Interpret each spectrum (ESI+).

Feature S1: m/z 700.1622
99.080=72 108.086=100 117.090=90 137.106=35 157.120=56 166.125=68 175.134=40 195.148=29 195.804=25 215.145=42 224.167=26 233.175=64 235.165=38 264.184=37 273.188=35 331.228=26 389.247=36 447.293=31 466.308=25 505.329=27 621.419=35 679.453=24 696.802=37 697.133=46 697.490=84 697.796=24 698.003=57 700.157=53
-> By mass alone: 137.106 C8H13N2+, 99.080 C6H11O+. Observed at 9.6 min.

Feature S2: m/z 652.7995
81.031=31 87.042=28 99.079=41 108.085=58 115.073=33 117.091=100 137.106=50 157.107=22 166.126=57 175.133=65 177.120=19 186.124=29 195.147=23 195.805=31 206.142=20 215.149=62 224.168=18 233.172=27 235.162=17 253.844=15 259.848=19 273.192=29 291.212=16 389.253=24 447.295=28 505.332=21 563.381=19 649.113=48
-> By mass alone: 157.107 C6H13N4O+, 117.091 C6H13O2+. Observed at 9.5 min.

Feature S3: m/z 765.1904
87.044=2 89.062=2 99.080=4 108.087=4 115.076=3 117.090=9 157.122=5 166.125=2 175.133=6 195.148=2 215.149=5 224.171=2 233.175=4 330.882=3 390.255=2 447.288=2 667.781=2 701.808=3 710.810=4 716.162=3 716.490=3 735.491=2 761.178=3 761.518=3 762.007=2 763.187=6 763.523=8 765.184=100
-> By mass alone: 157.122 C9H17O2+, 87.044 C4H7O2+. Observed at 9.6 min.

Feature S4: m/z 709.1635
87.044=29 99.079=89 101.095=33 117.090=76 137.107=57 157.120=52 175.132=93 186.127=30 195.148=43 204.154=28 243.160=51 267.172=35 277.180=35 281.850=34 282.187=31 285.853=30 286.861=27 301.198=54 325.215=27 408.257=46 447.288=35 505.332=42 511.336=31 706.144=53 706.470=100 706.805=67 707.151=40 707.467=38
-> By mass alone: 137.107 C8H13N2+, 87.044 C4H7O2+. Observed at 9.5 min.

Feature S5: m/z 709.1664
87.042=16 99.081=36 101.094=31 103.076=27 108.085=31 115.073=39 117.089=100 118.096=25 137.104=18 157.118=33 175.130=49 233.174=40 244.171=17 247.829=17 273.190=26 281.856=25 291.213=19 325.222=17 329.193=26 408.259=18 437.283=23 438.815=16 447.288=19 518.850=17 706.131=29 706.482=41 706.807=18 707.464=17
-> By mass alone: 103.076 C5H11O2+, 99.081 C6H11O+. Observed at 9.5 min.

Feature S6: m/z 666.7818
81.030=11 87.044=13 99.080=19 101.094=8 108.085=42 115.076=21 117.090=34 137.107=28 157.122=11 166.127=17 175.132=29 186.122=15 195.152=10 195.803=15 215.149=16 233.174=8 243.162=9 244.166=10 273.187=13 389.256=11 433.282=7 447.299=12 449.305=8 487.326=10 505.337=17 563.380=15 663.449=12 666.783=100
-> By mass alone: 157.122 C9H17O2+, 137.107 C8H13N2+, 87.044 C4H7O2+. Observed at 9.5 min.

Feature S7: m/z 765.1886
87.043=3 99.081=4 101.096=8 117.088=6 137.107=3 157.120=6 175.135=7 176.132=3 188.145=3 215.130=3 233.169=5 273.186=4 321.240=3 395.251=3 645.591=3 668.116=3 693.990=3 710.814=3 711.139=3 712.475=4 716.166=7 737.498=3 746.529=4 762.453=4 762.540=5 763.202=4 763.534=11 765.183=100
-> Best ion formula, uncertain: C32H38NaO20+. This scan alone may not settle the call. Observed at 9.6 min.

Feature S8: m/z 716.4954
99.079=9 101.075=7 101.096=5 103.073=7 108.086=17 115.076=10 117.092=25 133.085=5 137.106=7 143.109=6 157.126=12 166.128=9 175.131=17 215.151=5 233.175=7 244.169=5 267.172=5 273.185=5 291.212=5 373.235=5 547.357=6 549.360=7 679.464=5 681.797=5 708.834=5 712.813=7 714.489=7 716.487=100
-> By mass alone: 115.076 C6H11O2+, 101.096 C6H13O+. Observed at 9.5 min.

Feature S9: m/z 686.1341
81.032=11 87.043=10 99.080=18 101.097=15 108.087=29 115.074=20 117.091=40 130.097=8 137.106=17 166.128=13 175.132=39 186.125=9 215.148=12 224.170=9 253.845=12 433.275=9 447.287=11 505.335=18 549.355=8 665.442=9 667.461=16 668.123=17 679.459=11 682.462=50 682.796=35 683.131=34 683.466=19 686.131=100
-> Neutral losses: H2O to 668.123. By mass alone: 130.097 C5H12N3O+, 117.091 C6H13O2+, 99.080 C6H11O+. Observed at 9.6 min.

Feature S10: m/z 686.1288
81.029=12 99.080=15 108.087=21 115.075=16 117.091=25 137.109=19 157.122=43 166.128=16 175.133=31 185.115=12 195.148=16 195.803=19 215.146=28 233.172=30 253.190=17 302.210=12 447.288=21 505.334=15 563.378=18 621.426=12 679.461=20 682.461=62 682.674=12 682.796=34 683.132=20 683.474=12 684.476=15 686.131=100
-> By mass alone: 157.122 C9H17O2+, 117.091 C6H13O2+, 115.075 C6H11O2+, 99.080 C6H11O+. Observed at 9.7 min.

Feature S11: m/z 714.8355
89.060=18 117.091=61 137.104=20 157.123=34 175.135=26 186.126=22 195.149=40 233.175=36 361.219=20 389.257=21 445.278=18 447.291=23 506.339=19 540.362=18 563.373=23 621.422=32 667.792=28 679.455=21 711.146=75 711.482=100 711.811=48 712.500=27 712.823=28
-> By mass alone: 117.091 C6H13O2+, 89.060 C4H9O2+. Often a marker: 89.060 (polyethylene glycol unit); isomers are possible. Observed at 9.6 min.

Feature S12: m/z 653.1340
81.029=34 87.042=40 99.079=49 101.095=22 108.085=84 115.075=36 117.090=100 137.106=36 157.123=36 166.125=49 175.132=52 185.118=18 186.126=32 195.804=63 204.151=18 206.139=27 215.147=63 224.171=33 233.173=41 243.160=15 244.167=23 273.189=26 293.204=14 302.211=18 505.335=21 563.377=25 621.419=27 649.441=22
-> By mass alone: 137.106 C8H13N2+, 115.075 C6H11O2+. Observed at 9.5 min.

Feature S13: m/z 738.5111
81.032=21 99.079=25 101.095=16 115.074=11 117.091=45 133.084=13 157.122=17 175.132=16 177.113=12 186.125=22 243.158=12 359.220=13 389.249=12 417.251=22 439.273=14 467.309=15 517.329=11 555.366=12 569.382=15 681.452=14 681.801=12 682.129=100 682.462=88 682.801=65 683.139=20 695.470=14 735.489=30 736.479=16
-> By mass alone: 157.122 C9H17O2+, 117.091 C6H13O2+. Observed at 9.5 min.

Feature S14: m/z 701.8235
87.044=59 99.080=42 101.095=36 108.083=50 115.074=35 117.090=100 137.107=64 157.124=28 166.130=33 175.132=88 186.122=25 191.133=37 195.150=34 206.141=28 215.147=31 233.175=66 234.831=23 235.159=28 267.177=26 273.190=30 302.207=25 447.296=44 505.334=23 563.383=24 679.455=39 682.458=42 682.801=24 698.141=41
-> By mass alone: 137.107 C8H13N2+, 99.080 C6H11O+, 87.044 C4H7O2+. Observed at 9.6 min.

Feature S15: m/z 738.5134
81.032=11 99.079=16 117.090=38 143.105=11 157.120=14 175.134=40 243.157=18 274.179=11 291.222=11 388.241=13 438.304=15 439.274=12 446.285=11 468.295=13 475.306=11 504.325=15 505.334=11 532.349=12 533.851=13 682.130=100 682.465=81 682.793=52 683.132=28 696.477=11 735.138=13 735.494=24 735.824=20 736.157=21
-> No confident match or formula. Observed at 9.5 min.

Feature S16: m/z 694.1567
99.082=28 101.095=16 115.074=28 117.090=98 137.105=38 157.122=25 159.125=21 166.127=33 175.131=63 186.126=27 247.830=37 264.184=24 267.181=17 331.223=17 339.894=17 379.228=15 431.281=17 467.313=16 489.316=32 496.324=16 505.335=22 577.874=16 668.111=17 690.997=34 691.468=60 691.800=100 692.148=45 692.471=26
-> By mass alone: 157.122 C9H17O2+, 117.090 C6H13O2+. Observed at 9.5 min.

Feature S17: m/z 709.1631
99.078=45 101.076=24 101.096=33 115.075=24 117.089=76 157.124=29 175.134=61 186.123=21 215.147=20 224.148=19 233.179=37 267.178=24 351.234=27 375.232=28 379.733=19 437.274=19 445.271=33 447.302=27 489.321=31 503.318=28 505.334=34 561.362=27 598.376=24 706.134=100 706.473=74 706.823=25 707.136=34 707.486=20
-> By mass alone: 115.075 C6H11O2+, 101.096 C6H13O+. Observed at 9.5 min.

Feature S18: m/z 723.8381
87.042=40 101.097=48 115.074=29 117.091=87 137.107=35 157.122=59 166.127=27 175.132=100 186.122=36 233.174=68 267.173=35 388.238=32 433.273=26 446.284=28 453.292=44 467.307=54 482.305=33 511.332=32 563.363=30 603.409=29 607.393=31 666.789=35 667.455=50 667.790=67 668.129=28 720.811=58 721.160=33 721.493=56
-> By mass alone: 157.122 C9H17O2+, 137.107 C8H13N2+, 117.091 C6H13O2+. Observed at 9.5 min.

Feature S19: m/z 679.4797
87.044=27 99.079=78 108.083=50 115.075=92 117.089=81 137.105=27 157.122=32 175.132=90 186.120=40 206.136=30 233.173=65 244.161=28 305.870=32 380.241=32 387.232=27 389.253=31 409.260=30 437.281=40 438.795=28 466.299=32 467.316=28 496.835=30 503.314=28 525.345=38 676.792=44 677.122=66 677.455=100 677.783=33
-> By mass alone: 157.122 C9H17O2+, 115.075 C6H11O2+, 87.044 C4H7O2+. Observed at 9.7 min.
